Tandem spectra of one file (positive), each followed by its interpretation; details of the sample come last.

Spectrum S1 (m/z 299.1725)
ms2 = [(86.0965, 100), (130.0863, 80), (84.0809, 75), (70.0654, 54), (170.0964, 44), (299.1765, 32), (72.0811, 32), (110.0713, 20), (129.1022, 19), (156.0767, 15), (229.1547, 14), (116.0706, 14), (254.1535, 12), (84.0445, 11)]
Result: Best ion formula, uncertain: C18H23N2O2+. Eluted at 1.2 min.
Peak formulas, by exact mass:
  70.0654: C4H8N+
  72.0811: C4H10N+
  84.0445: C4H6NO+
  84.0809: C5H10N+
  86.0965: C5H12N+
  116.0706: C5H10NO2+
  130.0863: C6H12NO2+
  170.0964: C12H12N+
  254.1535: C17H20NO+ (loss of CH3NO)
  299.1765: C18H23N2O2+ (precursor)

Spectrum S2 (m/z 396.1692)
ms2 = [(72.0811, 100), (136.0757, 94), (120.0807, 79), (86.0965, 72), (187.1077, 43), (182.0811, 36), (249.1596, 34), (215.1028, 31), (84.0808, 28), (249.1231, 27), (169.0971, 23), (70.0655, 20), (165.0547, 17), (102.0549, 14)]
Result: Fragments with one fitting formula: 120.0807 C8H10N+, 102.0549 C4H8NO2+, 86.0965 C5H12N+, 84.0808 C5H10N+, 72.0811 C4H10N+, 70.0655 C4H8N+. Possible markers: 120.0807 (phenylalanine immonium), 86.0965 (leucine or isoleucine immonium), 84.0808 (lysine or pipecolate immonium). Eluted at 1.3 min.

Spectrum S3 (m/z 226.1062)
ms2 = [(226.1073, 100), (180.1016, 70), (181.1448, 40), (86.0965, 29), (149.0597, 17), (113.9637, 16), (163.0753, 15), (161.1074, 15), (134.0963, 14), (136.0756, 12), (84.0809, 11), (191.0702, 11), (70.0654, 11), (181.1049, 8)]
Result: Likely formula C11H15NO4 ([M+H]+, ion C11H16NO4+). Eluted at 1.3 min.
Peak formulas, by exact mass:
  70.0654: C4H8N+
  84.0809: C5H10N+
  86.0965: C5H12N+
  134.0963: C9H12N+ (loss of C2H4O4)
  136.0756: C8H10NO+ (loss of C3H6O3)
  149.0597: C9H9O2+ (loss of C2H7NO2)
  163.0753: C10H11O2+ (loss of CH5NO2)
  180.1016: C10H14NO2+ (loss of CH2O2)
  191.0702: C11H11O3+ (loss of H2O + NH3)
  226.1073: C11H16NO4+ (precursor)

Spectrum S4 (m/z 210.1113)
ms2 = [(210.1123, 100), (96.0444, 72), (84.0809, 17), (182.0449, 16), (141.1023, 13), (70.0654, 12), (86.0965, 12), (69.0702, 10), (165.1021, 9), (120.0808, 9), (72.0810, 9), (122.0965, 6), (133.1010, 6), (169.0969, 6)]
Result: Likely formula C11H15NO3 ([M+H]+, ion C11H16NO3+). Eluted at 1.3 min.
Peak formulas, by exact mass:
  69.0702: C5H9+
  70.0654: C4H8N+
  72.0810: C4H10N+
  84.0809: C5H10N+
  86.0965: C5H12N+
  96.0444: C5H6NO+
  120.0808: C8H10N+ (loss of C3H6O3)
  122.0965: C8H12N+ (loss of C3H4O3)
  210.1123: C11H16NO3+ (precursor)

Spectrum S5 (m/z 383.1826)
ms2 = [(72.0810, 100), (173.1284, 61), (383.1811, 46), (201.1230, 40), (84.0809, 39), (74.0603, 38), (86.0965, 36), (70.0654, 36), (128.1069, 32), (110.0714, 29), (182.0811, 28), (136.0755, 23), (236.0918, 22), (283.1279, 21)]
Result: Fragments with one fitting formula: 86.0965 C5H12N+, 84.0809 C5H10N+, 74.0603 C3H8NO+, 72.0810 C4H10N+, 70.0654 C4H8N+. Possible markers: 86.0965 (leucine or isoleucine immonium), 84.0809 (lysine or pipecolate immonium), 70.0654 (proline immonium). Eluted at 1.3 min.

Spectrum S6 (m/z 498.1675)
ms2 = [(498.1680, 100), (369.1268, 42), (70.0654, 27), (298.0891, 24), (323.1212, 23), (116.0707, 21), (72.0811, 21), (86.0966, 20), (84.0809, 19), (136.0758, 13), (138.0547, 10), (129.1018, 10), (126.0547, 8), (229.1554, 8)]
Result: [M+Na]+ of C19H29N3O11; a weak lead is (anNAM)-Ae, CC(=O)NC1C2OCC(O2)C(O)C1OC(C)C(=O)NC(C)C(=O)NC(CCC(=O)O)C(=O)O or something close to it. This ion alone may not settle the call. Eluted at 1.2 min.
Peak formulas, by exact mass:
  70.0654: C4H8N+
  72.0811: C4H10N+
  84.0809: C5H10N+
  86.0966: C5H12N+
  116.0707: C5H10NO2+
  126.0547: C6H8NO2+
  136.0758: C8H10NO+
  138.0547: C7H8NO2+
  323.1212: C13H20N2NaO6+
  369.1268: C14H22N2NaO8+
  498.1680: C19H29N3NaO11+ (precursor)

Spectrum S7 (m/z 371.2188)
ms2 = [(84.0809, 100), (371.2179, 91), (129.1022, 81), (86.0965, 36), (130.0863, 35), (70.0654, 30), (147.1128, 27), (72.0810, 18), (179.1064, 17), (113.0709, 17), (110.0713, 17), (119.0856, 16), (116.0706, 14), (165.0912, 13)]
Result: Formula candidates: C19H27N6O2+ (100% of fragment height); C18H31N2O6+ (95% of fragment height). Top candidate: [M+H]+ of C19H26N6O2. Assuming C19H27N6O2+: main product ions: 179.1064 C11H15O2+, 165.0912 C10H13O2+, 147.1128 C6H15N2O2+, 130.0863 C6H12NO2+, 119.0856 C9H11+, 116.0706 C5H10NO2+, 113.0709 C5H9N2O+, 110.0713 C5H8N3+, 86.0965 C5H12N+, 84.0809 C5H10N+, 72.0810 C4H10N+, 70.0654 C4H8N+. Eluted at 1.4 min.

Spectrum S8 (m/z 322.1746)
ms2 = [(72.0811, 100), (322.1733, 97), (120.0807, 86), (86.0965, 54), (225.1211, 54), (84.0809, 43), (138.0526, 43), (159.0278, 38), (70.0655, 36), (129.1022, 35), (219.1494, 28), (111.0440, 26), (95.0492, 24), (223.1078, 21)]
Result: Likely formula C14H25N3O4 ([M+Na]+, ion C14H25N3NaO4+). A better scan would help confirm this. Eluted at 1.4 min.
Peak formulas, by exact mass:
  70.0655: C4H8N+
  72.0811: C4H10N+
  84.0809: C5H10N+
  86.0965: C5H12N+
  95.0492: C6H7O+
  111.0440: C6H7O2+
  120.0807: C8H10N+
  138.0526: C5H9NNaO2+
  159.0278: C4H5N3O4+•
  219.1494: C13H19N2O+
  223.1078: C11H15N2O3+ (loss of C3H10NNaO)
  225.1211: C9H18N2NaO3+ (loss of C5H7NO)
  322.1733: C14H25N3NaO4+ (precursor)

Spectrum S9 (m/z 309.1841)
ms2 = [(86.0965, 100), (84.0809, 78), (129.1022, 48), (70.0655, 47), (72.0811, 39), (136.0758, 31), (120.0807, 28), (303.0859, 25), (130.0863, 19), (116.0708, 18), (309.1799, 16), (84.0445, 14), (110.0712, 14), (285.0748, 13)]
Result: Fragments with one fitting formula: 130.0863 C6H12NO2+, 120.0807 C8H10N+, 116.0708 C5H10NO2+, 86.0965 C5H12N+, 84.0809 C5H10N+, 84.0445 C4H6NO+, 72.0811 C4H10N+, 70.0655 C4H8N+. Possible markers: 120.0807 (phenylalanine immonium), 86.0965 (leucine or isoleucine immonium), 84.0809 (lysine or pipecolate immonium). Eluted at 1.3 min.

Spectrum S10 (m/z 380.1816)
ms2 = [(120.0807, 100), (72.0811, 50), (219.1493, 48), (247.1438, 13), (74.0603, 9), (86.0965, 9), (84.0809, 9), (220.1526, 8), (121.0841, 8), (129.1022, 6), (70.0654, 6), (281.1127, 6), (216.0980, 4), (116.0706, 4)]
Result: [M+H]+ of C18H25N3O6; a weak lead is Val-Phe-Asp, CC(C)C(N)C(=O)NC(Cc1ccccc1)C(=O)NC(CC(=O)O)C(=O)O or something close to it. Likely class: Polypeptides. Eluted at 1.3 min.
Peak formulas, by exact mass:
  70.0654: C4H8N+
  72.0811: C4H10N+
  74.0603: C3H8NO+
  84.0809: C5H10N+
  86.0965: C5H12N+
  120.0807: C8H10N+
  216.0980: C8H14N3O4+
  219.1493: C13H19N2O+
  247.1438: C14H19N2O2+
  281.1127: C13H17N2O5+ (loss of C5H9NO)
Ranked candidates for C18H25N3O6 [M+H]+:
  Val-Phe-Asp, CC(C)C(N)C(=O)NC(Cc1ccccc1)C(=O)NC(CC(=O)O)C(=O)O: 0.62
  none of these: 0.38

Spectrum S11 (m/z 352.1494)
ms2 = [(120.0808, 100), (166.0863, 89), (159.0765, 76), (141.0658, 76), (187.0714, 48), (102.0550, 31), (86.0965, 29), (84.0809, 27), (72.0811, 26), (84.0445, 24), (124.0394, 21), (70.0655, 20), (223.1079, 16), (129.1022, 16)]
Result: [M+H]+ of C16H21N3O6; a weak lead is Gly-Glu-Phe, NCC(=O)NC(CCC(=O)O)C(=O)NC(Cc1ccccc1)C(=O)O or something close to it. Likely class: Carboxylic acids and derivatives. Eluted at 1.4 min.
Peak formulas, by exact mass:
  70.0655: C4H8N+
  72.0811: C4H10N+
  84.0445: C4H6NO+
  84.0809: C5H10N+
  86.0965: C5H12N+
  102.0550: C4H8NO2+
  120.0808: C8H10N+
  124.0394: C6H6NO2+
  141.0658: C6H9N2O2+
  159.0765: C6H11N2O3+
  166.0863: C9H12NO2+
  187.0714: C7H11N2O4+
  223.1079: C11H15N2O3+
Ranked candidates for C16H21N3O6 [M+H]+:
  Gly-Glu-Phe, NCC(=O)NC(CCC(=O)O)C(=O)NC(Cc1ccccc1)C(=O)O: 0.66
  Glu-Gly-Phe, NC(CCC(=O)O)C(=O)NCC(=O)NC(Cc1ccccc1)C(=O)O: 0.04
  none of these: 0.30

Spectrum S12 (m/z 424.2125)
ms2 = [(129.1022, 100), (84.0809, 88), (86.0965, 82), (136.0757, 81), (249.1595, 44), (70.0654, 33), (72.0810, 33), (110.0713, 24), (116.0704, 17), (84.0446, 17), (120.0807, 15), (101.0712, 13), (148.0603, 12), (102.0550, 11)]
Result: Fragments with one fitting formula: 120.0807 C8H10N+, 116.0704 C5H10NO2+, 102.0550 C4H8NO2+, 101.0712 C4H9N2O+, 86.0965 C5H12N+, 84.0809 C5H10N+, 84.0446 C4H6NO+, 72.0810 C4H10N+, 70.0654 C4H8N+. Possible markers: 120.0807 (phenylalanine immonium), 86.0965 (leucine or isoleucine immonium), 84.0809 (lysine or pipecolate immonium). Eluted at 1.3 min.

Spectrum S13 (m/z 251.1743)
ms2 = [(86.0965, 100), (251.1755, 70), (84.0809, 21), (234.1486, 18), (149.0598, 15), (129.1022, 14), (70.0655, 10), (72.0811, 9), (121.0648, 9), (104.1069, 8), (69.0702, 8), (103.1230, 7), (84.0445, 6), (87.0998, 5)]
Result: Likely formula C14H22N2O2 ([M+H]+, ion C14H23N2O2+). Eluted at 1.3 min.
Peak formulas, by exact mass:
  69.0702: C5H9+
  70.0655: C4H8N+
  72.0811: C4H10N+
  84.0445: C4H6NO+
  84.0809: C5H10N+
  86.0965: C5H12N+
  103.1230: C5H15N2+
  104.1069: C5H14NO+
  121.0648: C8H9O+
  149.0598: C9H9O2+
  234.1486: C14H20NO2+ (loss of NH3)
  251.1755: C14H23N2O2+ (precursor)
Ranked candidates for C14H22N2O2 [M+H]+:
  NCCCCCNC(=O)CCc1ccccc1O (in silico): 0.06
  NCCCCCNC(=O)CCc1ccc(O)cc1 (in silico): 0.05
  none of these: 0.89

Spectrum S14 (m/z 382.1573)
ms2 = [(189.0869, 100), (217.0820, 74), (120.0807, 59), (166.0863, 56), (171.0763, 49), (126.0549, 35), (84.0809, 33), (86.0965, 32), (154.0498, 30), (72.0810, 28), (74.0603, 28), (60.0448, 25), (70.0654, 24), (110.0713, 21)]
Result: Fragments with one fitting formula: 171.0763 C7H11N2O3+, 120.0807 C8H10N+, 86.0965 C5H12N+, 84.0809 C5H10N+, 74.0603 C3H8NO+, 72.0810 C4H10N+, 70.0654 C4H8N+, 60.0448 C2H6NO+. Possible markers: 120.0807 (phenylalanine immonium), 86.0965 (leucine or isoleucine immonium), 84.0809 (lysine or pipecolate immonium). Eluted at 1.4 min.

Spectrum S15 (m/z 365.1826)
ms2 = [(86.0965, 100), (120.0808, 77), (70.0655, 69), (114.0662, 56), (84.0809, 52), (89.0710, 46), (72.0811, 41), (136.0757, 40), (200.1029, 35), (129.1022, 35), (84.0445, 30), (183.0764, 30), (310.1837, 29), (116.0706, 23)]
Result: Likely formula C17H24N4O5 ([M+H]+, ion C17H25N4O5+). Eluted at 1.4 min.
Peak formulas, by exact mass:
  70.0655: C4H8N+
  72.0811: C4H10N+
  84.0445: C4H6NO+
  84.0809: C5H10N+
  86.0965: C5H12N+
  89.0710: C3H9N2O+
  114.0662: C4H8N3O+
  116.0706: C5H10NO2+
  120.0808: C8H10N+
  136.0757: C8H10NO+
  183.0764: C8H11N2O3+
  200.1029: C8H14N3O3+
Ranked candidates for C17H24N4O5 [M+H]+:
  Ala-Gln-Phe, CC(N)C(=O)NC(CCC(N)=O)C(=O)NC(Cc1ccccc1)C(=O)O: 0.49
  none of these: 0.51

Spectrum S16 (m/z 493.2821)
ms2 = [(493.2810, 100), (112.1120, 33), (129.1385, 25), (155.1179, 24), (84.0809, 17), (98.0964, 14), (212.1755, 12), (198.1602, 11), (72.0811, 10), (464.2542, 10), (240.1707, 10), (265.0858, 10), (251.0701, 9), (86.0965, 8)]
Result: [M+H]+ of C28H36N4O4; a weak lead is O=C1C2c3cc(ccc3OC2c2ccc(O)cc2)C2CC(O)=NCCCN1CCCCNCCCN2 or something close to it. Eluted at 1.3 min.
Peak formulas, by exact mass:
  72.0811: C4H10N+
  84.0809: C5H10N+
  86.0965: C5H12N+
  98.0964: C6H12N+
  112.1120: C7H14N+
  129.1385: C7H17N2+
  155.1179: C8H15N2O+
  198.1602: C10H20N3O+
  212.1755: C11H22N3O+
  240.1707: C12H22N3O2+
  251.0701: C16H11O3+
  265.0858: C17H13O3+
  464.2542: C27H34N3O4+ (loss of CH3N)
  493.2810: C28H37N4O4+ (precursor)
Ranked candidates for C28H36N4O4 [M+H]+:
  O=C1C2c3cc(ccc3OC2c2ccc(O)cc2)C2CC(O)=NCCCN1CCCCNCCCN2: 0.42
  O=C1CC2NCCCNCCCCN(CCCN1)C(=O)C1c3c(cccc32)OC1c1ccc(O)cc1: 0.13
  O=C1CC2NCCCNCCCCN(CCCN1)C(=O)C=Cc1ccc(O)c(c1)Oc1ccc2cc1: 0.06
  none of these: 0.39

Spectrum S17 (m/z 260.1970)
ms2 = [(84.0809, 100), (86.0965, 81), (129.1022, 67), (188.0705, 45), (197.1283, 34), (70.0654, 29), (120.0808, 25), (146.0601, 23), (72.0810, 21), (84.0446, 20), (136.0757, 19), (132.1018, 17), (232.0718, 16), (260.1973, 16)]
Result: [M+H]+ of C12H25N3O3; a weak lead is Lysyl-Isoleucine, CCC(C)C(NC(=O)C(N)CCCCN)C(=O)O or something close to it. Likely class: Carboxylic acids and derivatives. Eluted at 1.4 min.
Peak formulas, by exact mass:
  70.0654: C4H8N+
  72.0810: C4H10N+
  84.0446: C4H6NO+
  84.0809: C5H10N+
  86.0965: C5H12N+
  120.0808: C8H10N+
  132.1018: C6H14NO2+
  136.0757: C8H10NO+
  197.1283: C10H17N2O2+ (loss of C2H9NO)
  260.1973: C12H26N3O3+ (precursor)

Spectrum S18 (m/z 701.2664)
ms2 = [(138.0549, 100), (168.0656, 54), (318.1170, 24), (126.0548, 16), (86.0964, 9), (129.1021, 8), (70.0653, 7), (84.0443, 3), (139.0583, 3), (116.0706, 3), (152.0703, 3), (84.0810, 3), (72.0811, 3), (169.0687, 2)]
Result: Fragments with one fitting formula: 86.0964 C5H12N+, 70.0653 C4H8N+. Eluted at 1.4 min.

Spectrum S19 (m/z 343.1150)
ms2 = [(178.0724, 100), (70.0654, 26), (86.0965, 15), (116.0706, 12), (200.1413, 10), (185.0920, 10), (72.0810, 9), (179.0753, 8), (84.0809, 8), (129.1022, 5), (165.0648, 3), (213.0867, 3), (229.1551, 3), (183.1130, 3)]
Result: Formula candidates: C15H23N2O3S2+ (88% of fragment height). Fragments with one fitting formula: 116.0706 C5H10NO2+, 86.0965 C5H12N+, 84.0809 C5H10N+, 72.0810 C4H10N+, 70.0654 C4H8N+. Possible markers: 86.0965 (leucine or isoleucine immonium), 70.0654 (proline immonium). Eluted at 1.4 min.

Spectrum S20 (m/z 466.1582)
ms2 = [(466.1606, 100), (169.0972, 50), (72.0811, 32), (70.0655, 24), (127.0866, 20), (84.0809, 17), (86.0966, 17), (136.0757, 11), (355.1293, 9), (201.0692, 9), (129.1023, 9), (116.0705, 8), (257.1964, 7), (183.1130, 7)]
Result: Fragments with one fitting formula: 136.0757 C8H10NO+, 116.0705 C5H10NO2+, 86.0966 C5H12N+, 84.0809 C5H10N+, 72.0811 C4H10N+, 70.0655 C4H8N+. Possible markers: 136.0757 (tyrosine immonium), 86.0966 (leucine or isoleucine immonium), 84.0809 (lysine or pipecolate immonium). Eluted at 1.4 min.

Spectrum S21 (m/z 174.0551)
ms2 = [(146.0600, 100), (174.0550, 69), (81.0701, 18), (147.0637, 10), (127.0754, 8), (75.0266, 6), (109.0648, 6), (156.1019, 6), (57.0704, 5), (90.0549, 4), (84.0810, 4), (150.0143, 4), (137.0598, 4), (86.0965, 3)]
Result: Best ion formula, uncertain: C10H8NO2+. Possibly formed in the source. Eluted at 1.3 min.
Peak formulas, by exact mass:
  146.0600: C9H8NO+ (loss of CO)
  174.0550: C10H8NO2+ (precursor)

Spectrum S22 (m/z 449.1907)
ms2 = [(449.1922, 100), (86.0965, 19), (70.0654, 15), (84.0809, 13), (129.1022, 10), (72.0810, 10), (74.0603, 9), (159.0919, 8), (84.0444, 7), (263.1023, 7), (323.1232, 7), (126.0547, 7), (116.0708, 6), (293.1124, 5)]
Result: Formula candidates: C22H29N2O8+ (100% of fragment height). Top candidate: [M+H]+ of C22H28N2O8. Assuming C22H29N2O8+: assigned ions: 323.1232 C15H19N2O6+, 293.1124 C14H17N2O5+, 263.1023 C13H15N2O4+, 159.0919 C10H11N2+, 126.0547 C6H8NO2+, 116.0708 C5H10NO2+, 86.0965 C5H12N+, 84.0809 C5H10N+, 84.0444 C4H6NO+, 74.0603 C3H8NO+, 72.0810 C4H10N+, 70.0654 C4H8N+. Eluted at 1.3 min.

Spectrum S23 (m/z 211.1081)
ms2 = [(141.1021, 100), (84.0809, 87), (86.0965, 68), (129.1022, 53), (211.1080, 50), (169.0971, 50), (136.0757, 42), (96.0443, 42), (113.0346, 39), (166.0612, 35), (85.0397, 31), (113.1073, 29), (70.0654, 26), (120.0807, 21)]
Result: Likely formula C10H14N2O3 ([M+H]+, ion C10H15N2O3+). Eluted at 1.3 min.
Peak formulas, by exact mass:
  70.0654: C4H8N+
  84.0809: C5H10N+
  85.0397: C3H5N2O+
  86.0965: C5H12N+
  96.0443: C5H6NO+
  113.0346: C4H5N2O2+ (loss of C6H10O)
  113.1073: C6H13N2+ (loss of C4H2O3)
  120.0807: C8H10N+ (loss of C2H5NO3)
  136.0757: C8H10NO+ (loss of C2H5NO2)
  141.1021: C7H13N2O+ (loss of C3H2O2)
  169.0971: C8H13N2O2+ (loss of C2H2O)
  211.1080: C10H15N2O3+ (precursor)

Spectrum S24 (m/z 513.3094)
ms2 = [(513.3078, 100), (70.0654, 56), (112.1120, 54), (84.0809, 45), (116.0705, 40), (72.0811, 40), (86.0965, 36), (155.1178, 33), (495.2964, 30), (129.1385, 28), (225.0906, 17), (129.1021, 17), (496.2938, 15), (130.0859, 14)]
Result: Formula candidates: C25H45N4O5S+ (90% of fragment height). Fragments with one fitting formula: 129.1385 C7H17N2+, 116.0705 C5H10NO2+, 112.1120 C7H14N+, 86.0965 C5H12N+, 84.0809 C5H10N+, 72.0811 C4H10N+, 70.0654 C4H8N+. Possible markers: 86.0965 (leucine or isoleucine immonium), 84.0809 (lysine or pipecolate immonium), 70.0654 (proline immonium). Eluted at 1.2 min.

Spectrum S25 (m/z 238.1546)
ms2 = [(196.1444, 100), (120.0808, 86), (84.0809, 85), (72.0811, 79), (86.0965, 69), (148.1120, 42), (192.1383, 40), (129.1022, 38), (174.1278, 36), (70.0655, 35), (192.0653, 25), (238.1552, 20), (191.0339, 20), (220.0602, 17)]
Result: Best ion formula, uncertain: C12H20N3O2+. Eluted at 1.3 min.
Peak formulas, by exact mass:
  70.0655: C4H8N+
  72.0811: C4H10N+
  84.0809: C5H10N+
  86.0965: C5H12N+
  120.0808: C8H10N+
  148.1120: C10H14N+ (loss of C2H6N2O2)
  196.1444: C10H18N3O+ (loss of C2H2O)
  238.1552: C12H20N3O2+ (precursor)

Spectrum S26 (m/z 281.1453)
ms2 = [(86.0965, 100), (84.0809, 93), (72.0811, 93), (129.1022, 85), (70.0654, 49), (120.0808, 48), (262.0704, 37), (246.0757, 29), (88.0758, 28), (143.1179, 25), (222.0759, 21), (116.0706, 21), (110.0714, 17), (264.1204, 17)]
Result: Formula candidates: C9H21N4O6+ (76% of fragment height). Fragments with one fitting formula: 116.0706 C5H10NO2+, 88.0758 C4H10NO+, 86.0965 C5H12N+, 84.0809 C5H10N+, 72.0811 C4H10N+, 70.0654 C4H8N+. Possible markers: 86.0965 (leucine or isoleucine immonium), 84.0809 (lysine or pipecolate immonium), 70.0654 (proline immonium). Eluted at 1.4 min.

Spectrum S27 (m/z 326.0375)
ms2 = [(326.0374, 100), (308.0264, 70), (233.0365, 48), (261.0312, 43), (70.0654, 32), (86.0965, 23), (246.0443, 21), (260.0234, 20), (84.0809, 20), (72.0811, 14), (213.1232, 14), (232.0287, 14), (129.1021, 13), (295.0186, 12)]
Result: Likely Urothion, CSc1c(C(O)CO)sc2nc3nc(N)[nH]c(=O)c3nc12 (C11H11N5O3S2, [M+H]+). Likely class: Pteridines and derivatives. Eluted at 1.4 min.
Peak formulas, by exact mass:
  70.0654: C4H8N+
  232.0287: C9H6N5OS+ (loss of C2H6O2S)
  233.0365: C9H7N5OS+•
  246.0443: C10H8N5OS+ (loss of CH4O2S)
  260.0234: C10H6N5O2S+ (loss of CH6OS)
  261.0312: C10H7N5O2S+•
  295.0186: C10H9N5O2S2+•
  308.0264: C11H10N5O2S2+ (loss of H2O)
  326.0374: C11H12N5O3S2+ (precursor)
Ranked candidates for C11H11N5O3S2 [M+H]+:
  Urothion, CSc1c(C(O)CO)sc2nc3nc(N)[nH]c(=O)c3nc12: 0.76
  none of these: 0.24

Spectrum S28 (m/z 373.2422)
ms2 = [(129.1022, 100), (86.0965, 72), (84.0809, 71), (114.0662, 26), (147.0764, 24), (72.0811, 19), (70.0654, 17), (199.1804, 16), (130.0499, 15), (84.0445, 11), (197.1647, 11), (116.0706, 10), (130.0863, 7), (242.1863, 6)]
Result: Best ion formula, uncertain: C17H33N4O5+. Eluted at 1.3 min.
Peak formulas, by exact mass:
  70.0654: C4H8N+
  72.0811: C4H10N+
  84.0445: C4H6NO+
  84.0809: C5H10N+
  86.0965: C5H12N+
  114.0662: C4H8N3O+
  116.0706: C5H10NO2+
  130.0499: C5H8NO3+
  130.0863: C6H12NO2+
  147.0764: C5H11N2O3+
  197.1647: C11H21N2O+
  199.1804: C11H23N2O+
  242.1863: C12H24N3O2+

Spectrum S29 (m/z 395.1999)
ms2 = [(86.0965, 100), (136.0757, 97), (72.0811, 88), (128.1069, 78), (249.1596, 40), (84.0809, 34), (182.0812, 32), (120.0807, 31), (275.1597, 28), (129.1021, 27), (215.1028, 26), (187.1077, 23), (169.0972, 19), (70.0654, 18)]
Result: Formula candidates: C20H31N2O4S+ (92% of fragment height). Fragments with one fitting formula: 120.0807 C8H10N+, 86.0965 C5H12N+, 84.0809 C5H10N+, 72.0811 C4H10N+, 70.0654 C4H8N+. Possible markers: 120.0807 (phenylalanine immonium), 86.0965 (leucine or isoleucine immonium), 84.0809 (lysine or pipecolate immonium). Eluted at 1.3 min.

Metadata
Organism or sample type: Mus musculus
MS platform: Q Exactive
Preparation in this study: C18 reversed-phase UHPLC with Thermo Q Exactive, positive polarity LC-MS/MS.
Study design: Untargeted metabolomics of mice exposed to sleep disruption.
Strain: C57BL/6N
Method: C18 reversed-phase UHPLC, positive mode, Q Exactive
Treatment: sleep disruption (group not specified)
Data set: ONR MouseStudy
